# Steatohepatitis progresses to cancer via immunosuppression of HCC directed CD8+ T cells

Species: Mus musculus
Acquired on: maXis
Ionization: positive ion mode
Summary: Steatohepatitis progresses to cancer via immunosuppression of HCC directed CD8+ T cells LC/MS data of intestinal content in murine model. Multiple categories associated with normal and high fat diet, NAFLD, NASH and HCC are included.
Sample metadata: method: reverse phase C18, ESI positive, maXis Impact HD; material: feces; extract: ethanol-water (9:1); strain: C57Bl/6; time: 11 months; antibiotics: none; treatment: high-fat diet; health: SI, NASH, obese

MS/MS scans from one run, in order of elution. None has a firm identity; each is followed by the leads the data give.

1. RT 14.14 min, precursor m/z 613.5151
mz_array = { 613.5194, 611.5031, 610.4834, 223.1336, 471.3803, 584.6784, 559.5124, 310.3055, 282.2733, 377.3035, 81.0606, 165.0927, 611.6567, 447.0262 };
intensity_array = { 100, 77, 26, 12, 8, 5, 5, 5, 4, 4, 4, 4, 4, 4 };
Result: Ion formula probably C40H69O4+. This scan alone may not settle the call.

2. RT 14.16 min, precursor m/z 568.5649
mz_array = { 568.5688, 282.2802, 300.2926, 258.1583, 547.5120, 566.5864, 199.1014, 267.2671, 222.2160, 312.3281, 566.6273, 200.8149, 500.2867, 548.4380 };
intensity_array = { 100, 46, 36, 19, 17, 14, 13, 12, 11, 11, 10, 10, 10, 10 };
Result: Ion formula C36H74NO3+; adduct and structure open. This scan alone may not settle the call.

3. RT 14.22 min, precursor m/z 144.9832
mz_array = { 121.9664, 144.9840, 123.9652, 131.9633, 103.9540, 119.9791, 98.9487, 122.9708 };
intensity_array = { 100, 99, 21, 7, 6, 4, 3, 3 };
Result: Ion formula C5H2N2NaS+; adduct and structure open. This scan alone may not settle the call. Some main peaks are unassigned, so the spectrum may be mixed.

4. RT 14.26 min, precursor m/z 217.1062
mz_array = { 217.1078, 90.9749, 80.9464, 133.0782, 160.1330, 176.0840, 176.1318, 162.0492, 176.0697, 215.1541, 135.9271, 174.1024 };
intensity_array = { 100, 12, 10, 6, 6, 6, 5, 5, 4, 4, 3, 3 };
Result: Reads as inorganic or metal-containing ion. This scan alone may not settle the call.

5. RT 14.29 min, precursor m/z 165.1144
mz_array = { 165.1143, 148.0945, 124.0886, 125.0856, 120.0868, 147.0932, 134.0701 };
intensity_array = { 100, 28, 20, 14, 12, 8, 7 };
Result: Ion formula probably C8H13N4+. This scan alone may not settle the call.

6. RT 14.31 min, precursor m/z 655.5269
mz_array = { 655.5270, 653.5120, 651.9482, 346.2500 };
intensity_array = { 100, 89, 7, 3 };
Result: Ion formula probably C40H72NaO5+. This scan alone may not settle the call.

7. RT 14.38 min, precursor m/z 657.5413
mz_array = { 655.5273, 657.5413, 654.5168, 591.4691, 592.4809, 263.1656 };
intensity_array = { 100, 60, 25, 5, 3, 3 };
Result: Ion formula probably C40H74NaO5+.

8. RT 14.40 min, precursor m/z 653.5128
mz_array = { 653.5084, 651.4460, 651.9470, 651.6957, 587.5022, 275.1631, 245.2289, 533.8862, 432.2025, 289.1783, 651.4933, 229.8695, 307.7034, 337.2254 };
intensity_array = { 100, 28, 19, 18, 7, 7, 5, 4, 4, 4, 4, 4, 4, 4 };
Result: Ion formula probably C40H70NaO5+. This ion alone may not settle the call.

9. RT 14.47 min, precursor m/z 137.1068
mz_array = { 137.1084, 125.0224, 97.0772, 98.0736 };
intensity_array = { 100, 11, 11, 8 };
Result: Ion formula probably C8H13N2+. This scan alone may not settle the call.

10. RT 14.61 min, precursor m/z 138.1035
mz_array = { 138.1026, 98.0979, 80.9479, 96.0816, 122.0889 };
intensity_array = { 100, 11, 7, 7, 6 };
annotation = ["C7H12N3+ precursor", "C6H12N+", "", "C6H10N+", ""]
Result: Ion formula probably C7H12N3+.
Candidates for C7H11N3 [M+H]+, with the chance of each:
- 2,4,6-triaminotoluene, Cc1c(N)cc(N)cc1N, p=35%
- 3,3a,4,7,8,8a-hexahydropyrazolo[4,3-c]azepine, C1=NCC2CN=NC2CC1, p=3%
- something else, p=62%

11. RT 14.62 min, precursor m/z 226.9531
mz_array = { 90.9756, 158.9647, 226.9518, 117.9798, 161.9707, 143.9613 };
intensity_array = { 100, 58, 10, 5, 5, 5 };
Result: Reads as inorganic or metal-containing ion.

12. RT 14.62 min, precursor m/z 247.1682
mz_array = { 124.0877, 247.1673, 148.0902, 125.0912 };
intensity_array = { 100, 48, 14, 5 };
annotation = ["C6H10N3+", "C12H19N6+ precursor", "", ""]
Result: Ion formula probably C12H19N6+. This scan alone may not settle the call.

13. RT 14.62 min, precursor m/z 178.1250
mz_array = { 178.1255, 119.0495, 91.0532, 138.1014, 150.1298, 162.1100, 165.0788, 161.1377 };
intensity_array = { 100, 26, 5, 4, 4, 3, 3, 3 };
annotation = ["", "C8H7O+", "C7H7+", "", "C10H16N+", "", "", ""]
Result: Ion C11H16NO+, likely [M+H]+ of C11H15NO; structure open.

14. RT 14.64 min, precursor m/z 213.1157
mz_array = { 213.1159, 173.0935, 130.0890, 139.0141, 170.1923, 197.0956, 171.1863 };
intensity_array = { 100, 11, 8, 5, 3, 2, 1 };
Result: Ion formula probably C12H13N4+. This scan alone may not settle the call.

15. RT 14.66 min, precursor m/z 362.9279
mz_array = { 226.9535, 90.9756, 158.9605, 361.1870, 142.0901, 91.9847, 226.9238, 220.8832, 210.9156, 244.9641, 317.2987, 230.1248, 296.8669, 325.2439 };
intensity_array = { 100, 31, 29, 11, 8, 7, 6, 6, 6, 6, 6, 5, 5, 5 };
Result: Reads as inorganic or metal-containing ion.

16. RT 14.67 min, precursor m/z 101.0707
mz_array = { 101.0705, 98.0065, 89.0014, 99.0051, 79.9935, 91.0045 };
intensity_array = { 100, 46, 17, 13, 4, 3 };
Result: Ion formula C4H9N2O+; adduct and structure open. This scan alone may not settle the call.

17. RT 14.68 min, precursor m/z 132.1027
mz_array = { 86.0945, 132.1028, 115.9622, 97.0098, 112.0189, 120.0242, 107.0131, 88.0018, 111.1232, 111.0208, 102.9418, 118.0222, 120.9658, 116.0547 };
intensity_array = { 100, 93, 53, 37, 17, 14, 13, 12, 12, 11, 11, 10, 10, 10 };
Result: Ion formula C6H14NO2+; adduct and structure open.

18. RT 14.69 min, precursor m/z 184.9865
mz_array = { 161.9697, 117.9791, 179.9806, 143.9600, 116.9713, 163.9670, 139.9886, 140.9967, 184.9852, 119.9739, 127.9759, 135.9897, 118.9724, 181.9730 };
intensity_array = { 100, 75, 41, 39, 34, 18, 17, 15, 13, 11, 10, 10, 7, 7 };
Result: Reads as inorganic or metal-containing ion.

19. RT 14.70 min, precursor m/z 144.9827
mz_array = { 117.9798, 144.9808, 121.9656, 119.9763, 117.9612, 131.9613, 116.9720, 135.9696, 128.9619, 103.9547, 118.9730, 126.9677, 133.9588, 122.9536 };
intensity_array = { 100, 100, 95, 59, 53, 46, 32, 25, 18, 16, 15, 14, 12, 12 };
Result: Reads as inorganic or metal-containing ion. This scan alone may not settle the call.

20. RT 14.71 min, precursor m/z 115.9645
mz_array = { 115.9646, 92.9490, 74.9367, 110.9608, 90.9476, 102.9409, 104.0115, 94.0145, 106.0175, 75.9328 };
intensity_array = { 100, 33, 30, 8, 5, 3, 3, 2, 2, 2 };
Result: Reads as inorganic or metal-containing ion.

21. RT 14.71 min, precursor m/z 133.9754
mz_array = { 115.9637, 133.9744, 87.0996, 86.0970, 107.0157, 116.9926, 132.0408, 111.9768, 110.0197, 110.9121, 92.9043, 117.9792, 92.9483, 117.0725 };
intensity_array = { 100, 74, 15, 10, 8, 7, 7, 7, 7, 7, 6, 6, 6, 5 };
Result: Reads as inorganic or metal-containing ion. This scan alone may not settle the call.

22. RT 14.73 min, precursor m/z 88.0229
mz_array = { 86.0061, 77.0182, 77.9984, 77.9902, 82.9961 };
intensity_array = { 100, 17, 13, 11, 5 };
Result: Ion formula C3H6NS+; adduct and structure open. This scan alone may not settle the call.

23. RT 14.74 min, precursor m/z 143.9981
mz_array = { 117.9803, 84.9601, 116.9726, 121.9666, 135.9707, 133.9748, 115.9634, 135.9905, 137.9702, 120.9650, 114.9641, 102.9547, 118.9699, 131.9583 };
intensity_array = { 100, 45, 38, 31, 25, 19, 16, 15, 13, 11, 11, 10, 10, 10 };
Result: Reads as inorganic or metal-containing ion.

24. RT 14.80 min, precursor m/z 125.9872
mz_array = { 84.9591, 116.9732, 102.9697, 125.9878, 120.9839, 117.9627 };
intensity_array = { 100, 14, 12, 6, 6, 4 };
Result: Reads as inorganic or metal-containing ion.

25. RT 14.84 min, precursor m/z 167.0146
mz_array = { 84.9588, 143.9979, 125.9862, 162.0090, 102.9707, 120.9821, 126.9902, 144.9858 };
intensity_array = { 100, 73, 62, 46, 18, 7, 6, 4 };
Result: Likely manganese adduct ion: MnC6H10NO+.

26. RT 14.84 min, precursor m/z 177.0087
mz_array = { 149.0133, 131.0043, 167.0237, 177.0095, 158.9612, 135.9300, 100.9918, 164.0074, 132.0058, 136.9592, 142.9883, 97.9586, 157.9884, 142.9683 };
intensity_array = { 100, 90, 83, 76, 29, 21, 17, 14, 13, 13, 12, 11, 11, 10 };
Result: Reads as metal adduct ion. This scan alone may not settle the call.

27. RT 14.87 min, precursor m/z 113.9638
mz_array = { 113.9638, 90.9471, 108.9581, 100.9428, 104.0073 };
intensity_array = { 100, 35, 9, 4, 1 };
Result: Reads as inorganic or metal-containing ion.

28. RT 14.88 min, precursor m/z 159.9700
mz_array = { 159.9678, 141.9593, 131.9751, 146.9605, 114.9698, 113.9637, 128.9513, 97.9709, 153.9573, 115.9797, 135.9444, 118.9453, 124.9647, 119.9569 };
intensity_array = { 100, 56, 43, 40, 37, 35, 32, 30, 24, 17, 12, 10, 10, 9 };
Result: Reads as inorganic or metal-containing ion.

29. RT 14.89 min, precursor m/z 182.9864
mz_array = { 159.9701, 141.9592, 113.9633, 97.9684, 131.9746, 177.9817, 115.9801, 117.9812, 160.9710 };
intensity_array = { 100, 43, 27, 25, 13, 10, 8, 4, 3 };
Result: Reads as inorganic or metal-containing ion.
